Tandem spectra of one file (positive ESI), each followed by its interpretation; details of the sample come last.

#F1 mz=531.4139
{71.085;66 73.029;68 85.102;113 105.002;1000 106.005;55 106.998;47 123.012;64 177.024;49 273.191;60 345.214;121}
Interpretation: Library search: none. Formula: undetermined. Fragments with one fitting formula: 85.102 C6H13+, 73.029 C3H5O2+, 71.085 C5H11+. Retention time: 645 s.

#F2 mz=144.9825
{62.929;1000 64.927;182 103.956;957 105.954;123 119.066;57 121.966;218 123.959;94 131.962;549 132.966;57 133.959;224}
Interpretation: Likely inorganic or metal-containing ion. Retention time: 668 s.

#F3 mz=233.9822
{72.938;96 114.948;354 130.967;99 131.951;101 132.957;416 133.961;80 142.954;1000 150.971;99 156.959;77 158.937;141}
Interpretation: Likely inorganic or metal-containing ion. Retention time: 923 s.

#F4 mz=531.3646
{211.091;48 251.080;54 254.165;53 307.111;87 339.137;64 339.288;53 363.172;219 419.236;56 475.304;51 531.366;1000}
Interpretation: Tentative composition C30H52NaO6+. A better scan would help confirm this. Retention time: 566 s.

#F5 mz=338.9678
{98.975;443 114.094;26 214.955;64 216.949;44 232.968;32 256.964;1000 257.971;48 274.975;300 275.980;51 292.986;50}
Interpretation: Likely inorganic or metal-containing ion. Retention time: 826 s.

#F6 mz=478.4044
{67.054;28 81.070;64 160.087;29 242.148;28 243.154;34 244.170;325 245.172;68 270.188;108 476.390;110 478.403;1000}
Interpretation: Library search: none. Formula: undetermined. Fragments with one fitting formula: 160.087 C9H10N3+, 81.070 C6H9+, 67.054 C5H7+. Retention time: 674 s.

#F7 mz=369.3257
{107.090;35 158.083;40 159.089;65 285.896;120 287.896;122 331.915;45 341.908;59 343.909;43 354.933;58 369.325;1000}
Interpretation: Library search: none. Formula: undetermined. Retention time: 665 s.

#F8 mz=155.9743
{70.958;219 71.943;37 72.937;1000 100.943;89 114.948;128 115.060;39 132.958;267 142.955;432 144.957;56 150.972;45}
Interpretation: Likely inorganic or metal-containing ion. Retention time: 861 s.

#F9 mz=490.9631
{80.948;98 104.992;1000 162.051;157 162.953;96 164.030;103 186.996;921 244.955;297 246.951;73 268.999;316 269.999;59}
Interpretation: Likely salt cluster ion: C10H15O10ClNa7+. Retention time: 769 s.

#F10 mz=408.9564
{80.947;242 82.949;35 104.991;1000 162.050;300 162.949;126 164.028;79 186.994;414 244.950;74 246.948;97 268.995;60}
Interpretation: Likely salt cluster ion: C8H12O8ClNa6+. Retention time: 767 s.

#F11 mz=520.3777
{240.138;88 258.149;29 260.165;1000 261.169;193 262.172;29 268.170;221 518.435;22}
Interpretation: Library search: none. Tentative formulas, best first: C27H55NO6P+, score 0.26. Retention time: 620 s.

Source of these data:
Organism or sample type: Pseudomonas aeruginosa
Acquired on: impact
Preparation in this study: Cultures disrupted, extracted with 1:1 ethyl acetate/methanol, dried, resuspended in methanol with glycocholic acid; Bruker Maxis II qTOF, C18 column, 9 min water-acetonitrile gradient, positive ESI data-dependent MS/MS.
This injection: medium: Winstanley artificial sputum medium; setting: static 24-well plate, 37 C; strain: PAO1; time: 72 h; porcine gastric mucin % w/v: 0.5
Project: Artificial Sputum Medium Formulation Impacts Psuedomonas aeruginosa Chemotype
